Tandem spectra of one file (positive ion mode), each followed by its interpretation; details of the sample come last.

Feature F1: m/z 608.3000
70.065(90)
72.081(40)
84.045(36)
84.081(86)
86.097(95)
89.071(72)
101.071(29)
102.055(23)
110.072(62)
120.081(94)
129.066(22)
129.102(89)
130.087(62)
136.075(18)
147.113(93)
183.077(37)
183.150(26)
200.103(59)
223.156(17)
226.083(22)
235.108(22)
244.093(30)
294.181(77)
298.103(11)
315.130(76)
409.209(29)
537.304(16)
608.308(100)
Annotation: By mass alone: 147.113 C6H15N2O2+, 130.087 C6H12NO2+, 129.066 C5H9N2O2+, 120.081 C8H10N+, 110.072 C5H8N3+, 102.055 C4H8NO2+, 101.071 C4H9N2O+, 89.071 C3H9N2O+, 86.097 C5H12N+, 84.081 C5H10N+, 84.045 C4H6NO+, 72.081 C4H10N+, 70.065 C4H8N+. Candidate ion formulas, none certain: C30H46N3O8S+, score 0.14. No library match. Retention 2.2 min.

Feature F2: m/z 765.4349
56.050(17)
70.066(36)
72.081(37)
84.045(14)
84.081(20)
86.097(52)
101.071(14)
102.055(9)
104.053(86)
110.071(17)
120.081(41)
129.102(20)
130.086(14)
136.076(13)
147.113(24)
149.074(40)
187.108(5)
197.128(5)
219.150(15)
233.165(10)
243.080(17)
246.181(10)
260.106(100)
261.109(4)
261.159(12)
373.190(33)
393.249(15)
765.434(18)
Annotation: By mass alone: 147.113 C6H15N2O2+, 136.076 C8H10NO+, 120.081 C8H10N+, 110.071 C5H8N3+, 102.055 C4H8NO2+, 101.071 C4H9N2O+, 86.097 C5H12N+, 84.081 C5H10N+, 84.045 C4H6NO+, 72.081 C4H10N+, 70.066 C4H8N+, 56.050 C3H6N+. No confident formula. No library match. Retention 2.8 min.

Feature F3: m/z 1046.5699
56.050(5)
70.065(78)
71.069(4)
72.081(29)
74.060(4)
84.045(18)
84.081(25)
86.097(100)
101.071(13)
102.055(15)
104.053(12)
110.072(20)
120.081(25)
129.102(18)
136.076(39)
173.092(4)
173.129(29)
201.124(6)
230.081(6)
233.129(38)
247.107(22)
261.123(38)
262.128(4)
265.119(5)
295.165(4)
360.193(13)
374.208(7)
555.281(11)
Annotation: By mass alone: 173.129 C8H17N2O2+, 136.076 C8H10NO+, 120.081 C8H10N+, 110.072 C5H8N3+, 102.055 C4H8NO2+, 101.071 C4H9N2O+, 86.097 C5H12N+, 84.081 C5H10N+, 84.045 C4H6NO+, 72.081 C4H10N+, 70.065 C4H8N+, 56.050 C3H6N+. No confident formula. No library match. Retention 4.0 min.

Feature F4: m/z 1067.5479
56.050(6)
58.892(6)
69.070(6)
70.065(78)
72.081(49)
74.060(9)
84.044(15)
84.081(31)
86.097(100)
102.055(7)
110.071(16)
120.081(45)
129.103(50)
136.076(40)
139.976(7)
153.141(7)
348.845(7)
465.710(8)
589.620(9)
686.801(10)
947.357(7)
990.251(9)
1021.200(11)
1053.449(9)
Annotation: By mass alone: 136.076 C8H10NO+, 120.081 C8H10N+, 110.071 C5H8N3+, 102.055 C4H8NO2+, 86.097 C5H12N+, 84.081 C5H10N+, 84.044 C4H6NO+, 74.060 C3H8NO+, 72.081 C4H10N+, 70.065 C4H8N+, 69.070 C5H9+, 56.050 C3H6N+. No confident formula. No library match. Retention 4.0 min.

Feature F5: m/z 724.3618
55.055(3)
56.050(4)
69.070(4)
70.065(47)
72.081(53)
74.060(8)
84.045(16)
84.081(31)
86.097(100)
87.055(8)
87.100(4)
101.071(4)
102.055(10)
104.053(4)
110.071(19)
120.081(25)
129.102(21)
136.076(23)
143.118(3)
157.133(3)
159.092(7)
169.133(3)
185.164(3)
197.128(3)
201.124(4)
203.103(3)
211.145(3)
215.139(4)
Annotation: By mass alone: 159.092 C10H11N2+, 120.081 C8H10N+, 110.071 C5H8N3+, 102.055 C4H8NO2+, 87.055 C3H7N2O+, 86.097 C5H12N+, 84.081 C5H10N+, 84.045 C4H6NO+, 74.060 C3H8NO+, 72.081 C4H10N+, 70.065 C4H8N+. No confident formula. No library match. Retention 4.0 min.

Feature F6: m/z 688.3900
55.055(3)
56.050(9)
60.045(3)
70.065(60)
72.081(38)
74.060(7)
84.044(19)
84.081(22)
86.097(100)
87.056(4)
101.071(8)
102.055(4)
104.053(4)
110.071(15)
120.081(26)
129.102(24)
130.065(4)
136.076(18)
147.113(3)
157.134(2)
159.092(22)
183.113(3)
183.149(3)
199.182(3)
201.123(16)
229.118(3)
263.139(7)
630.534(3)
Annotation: By mass alone: 159.092 C10H11N2+, 136.076 C8H10NO+, 120.081 C8H10N+, 110.071 C5H8N3+, 101.071 C4H9N2O+, 86.097 C5H12N+, 84.081 C5H10N+, 84.044 C4H6NO+, 74.060 C3H8NO+, 72.081 C4H10N+, 70.065 C4H8N+, 56.050 C3H6N+. No confident formula. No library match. Retention 4.1 min.

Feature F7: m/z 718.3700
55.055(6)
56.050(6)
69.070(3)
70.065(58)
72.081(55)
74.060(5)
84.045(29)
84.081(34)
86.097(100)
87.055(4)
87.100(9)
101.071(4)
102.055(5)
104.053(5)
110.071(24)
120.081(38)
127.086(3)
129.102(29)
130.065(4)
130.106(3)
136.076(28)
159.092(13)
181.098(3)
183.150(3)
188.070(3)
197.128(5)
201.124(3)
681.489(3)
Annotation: By mass alone: 159.092 C10H11N2+, 120.081 C8H10N+, 110.071 C5H8N3+, 102.055 C4H8NO2+, 86.097 C5H12N+, 84.081 C5H10N+, 84.045 C4H6NO+, 72.081 C4H10N+, 70.065 C4H8N+, 56.050 C3H6N+, 55.055 C4H7+. Candidate ion formulas, none certain: C40H52N3O9+, score 0.09. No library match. Retention 4.3 min.

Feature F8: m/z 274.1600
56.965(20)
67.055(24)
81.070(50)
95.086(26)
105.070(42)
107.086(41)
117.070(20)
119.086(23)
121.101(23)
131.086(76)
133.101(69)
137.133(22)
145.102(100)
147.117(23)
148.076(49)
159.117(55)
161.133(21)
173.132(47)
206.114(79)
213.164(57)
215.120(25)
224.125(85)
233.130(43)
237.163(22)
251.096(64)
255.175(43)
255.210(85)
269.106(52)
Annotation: By mass alone: 137.133 C10H17+, 121.101 C9H13+, 117.070 C9H9+, 107.086 C8H11+, 95.086 C7H11+, 81.070 C6H9+, 67.055 C5H7+. No confident formula. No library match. Retention 4.5 min.

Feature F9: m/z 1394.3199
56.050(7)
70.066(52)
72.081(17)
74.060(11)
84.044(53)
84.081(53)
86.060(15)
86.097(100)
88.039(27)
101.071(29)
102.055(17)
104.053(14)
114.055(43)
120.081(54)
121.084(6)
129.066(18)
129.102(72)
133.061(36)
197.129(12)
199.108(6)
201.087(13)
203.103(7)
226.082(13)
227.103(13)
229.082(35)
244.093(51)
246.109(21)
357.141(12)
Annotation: By mass alone: 129.066 C5H9N2O2+, 120.081 C8H10N+, 114.055 C5H8NO2+, 102.055 C4H8NO2+, 101.071 C4H9N2O+, 88.039 C3H6NO2+, 86.097 C5H12N+, 86.060 C4H8NO+, 84.081 C5H10N+, 84.044 C4H6NO+, 74.060 C3H8NO+, 72.081 C4H10N+, 70.066 C4H8N+, 56.050 C3H6N+. No confident formula. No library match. Retention 4.8 min.

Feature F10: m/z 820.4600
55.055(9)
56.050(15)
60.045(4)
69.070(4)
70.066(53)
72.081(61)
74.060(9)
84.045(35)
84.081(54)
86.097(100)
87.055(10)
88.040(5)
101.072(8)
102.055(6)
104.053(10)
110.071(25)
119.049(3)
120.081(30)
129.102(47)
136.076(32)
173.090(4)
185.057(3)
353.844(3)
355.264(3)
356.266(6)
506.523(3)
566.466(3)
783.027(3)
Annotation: By mass alone: 136.076 C8H10NO+, 120.081 C8H10N+, 110.071 C5H8N3+, 102.055 C4H8NO2+, 101.072 C4H9N2O+, 88.040 C3H6NO2+, 87.055 C3H7N2O+, 86.097 C5H12N+, 84.081 C5H10N+, 84.045 C4H6NO+, 74.060 C3H8NO+, 72.081 C4H10N+, 70.066 C4H8N+, 56.050 C3H6N+, 55.055 C4H7+. No confident formula. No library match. Retention 4.9 min.

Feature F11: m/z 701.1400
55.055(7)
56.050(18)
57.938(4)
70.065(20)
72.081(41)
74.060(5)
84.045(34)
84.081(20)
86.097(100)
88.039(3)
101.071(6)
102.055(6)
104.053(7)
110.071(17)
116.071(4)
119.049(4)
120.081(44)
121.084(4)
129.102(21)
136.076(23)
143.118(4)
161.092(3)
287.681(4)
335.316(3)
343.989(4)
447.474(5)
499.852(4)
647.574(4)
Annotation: By mass alone: 136.076 C8H10NO+, 120.081 C8H10N+, 110.071 C5H8N3+, 102.055 C4H8NO2+, 101.071 C4H9N2O+, 86.097 C5H12N+, 84.081 C5H10N+, 84.045 C4H6NO+, 74.060 C3H8NO+, 72.081 C4H10N+, 70.065 C4H8N+, 56.050 C3H6N+, 55.055 C4H7+. Candidate ion formulas, none certain: C40H22FN6O4S+, score 0.25. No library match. Retention 5.6 min.

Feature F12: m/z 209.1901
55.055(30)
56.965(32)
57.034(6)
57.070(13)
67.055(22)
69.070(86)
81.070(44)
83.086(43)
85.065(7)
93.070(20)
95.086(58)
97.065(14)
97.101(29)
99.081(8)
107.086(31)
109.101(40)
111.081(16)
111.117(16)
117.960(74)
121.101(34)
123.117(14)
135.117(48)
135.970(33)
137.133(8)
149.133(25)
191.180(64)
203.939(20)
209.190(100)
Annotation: Tentatively the lipid FA 14:1 (C14H26O2, [M+H-H2O]+). Retention 6.8 min.
Peaks:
55.055 = C4H7+ (loss of C10H18O)
57.034 = C3H5O+ (loss of C11H20)
57.070 = C4H9+ (loss of C10H16O)
67.055 = C5H7+ (loss of C9H18O)
69.070 = C5H9+ (loss of C9H16O)
81.070 = C6H9+ (loss of C8H16O)
83.086 = C6H11+ (loss of C8H14O)
85.065 = C5H9O+ (loss of C9H16)
93.070 = C7H9+ (loss of C7H16O)
95.086 = C7H11+ (loss of C7H14O)
97.065 = C6H9O+ (loss of C8H16)
97.101 = C7H13+ (loss of C7H12O)
99.081 = C6H11O+ (loss of C8H14)
107.086 = C8H11+ (loss of C6H14O)
109.101 = C8H13+ (loss of C6H12O)
111.081 = C7H11O+ (loss of C7H14)
111.117 = C8H15+ (loss of C6H10O)
121.101 = C9H13+ (loss of C5H12O)
123.117 = C9H15+ (loss of C5H10O)
135.117 = C10H15+ (loss of C4H10O)
137.133 = C10H17+ (loss of C4H8O)
149.133 = C11H17+ (loss of C3H8O)
191.180 = C14H23+ (loss of H2O)
209.190 = C14H25O+ (precursor)

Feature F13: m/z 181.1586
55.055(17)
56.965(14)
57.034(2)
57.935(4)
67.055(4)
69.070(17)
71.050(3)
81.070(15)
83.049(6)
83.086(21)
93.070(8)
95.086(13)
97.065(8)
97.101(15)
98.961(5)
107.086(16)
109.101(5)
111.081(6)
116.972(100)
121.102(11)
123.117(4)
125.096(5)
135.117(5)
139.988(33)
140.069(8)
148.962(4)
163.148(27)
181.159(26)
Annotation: The ion is C12H21O+. Retention 6.9 min.
Peaks:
55.055 = C4H7+ (loss of C8H14O)
67.055 = C5H7+ (loss of C7H14O)
69.070 = C5H9+ (loss of C7H12O)
81.070 = C6H9+ (loss of C6H12O)
83.049 = C5H7O+ (loss of C7H14)
83.086 = C6H11+ (loss of C6H10O)
93.070 = C7H9+ (loss of C5H12O)
95.086 = C7H11+ (loss of C5H10O)
97.065 = C6H9O+ (loss of C6H12)
97.101 = C7H13+ (loss of C5H8O)
107.086 = C8H11+ (loss of C4H10O)
109.101 = C8H13+ (loss of C4H8O)
111.081 = C7H11O+ (loss of C5H10)
121.102 = C9H13+ (loss of C3H8O)
123.117 = C9H15+ (loss of C3H6O)
125.096 = C8H13O+ (loss of C4H8)
135.117 = C10H15+ (loss of C2H6O)
163.148 = C12H19+ (loss of H2O)
181.159 = C12H21O+ (precursor)

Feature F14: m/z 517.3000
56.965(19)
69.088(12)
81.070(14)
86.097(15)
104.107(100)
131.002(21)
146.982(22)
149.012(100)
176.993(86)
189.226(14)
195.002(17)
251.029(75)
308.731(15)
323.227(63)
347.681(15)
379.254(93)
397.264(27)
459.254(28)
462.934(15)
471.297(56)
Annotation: By mass alone: 104.107 C5H14NO+, 86.097 C5H12N+, 81.070 C6H9+. No confident formula. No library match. Retention 7.0 min.

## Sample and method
Source: Mus musculus
Acquired on: Q Exactive
Extract: methanol-water (1:1)
Method: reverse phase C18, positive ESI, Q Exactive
Title: ABX 3D Mouse Plates 1-16
Tags: 3DMouse
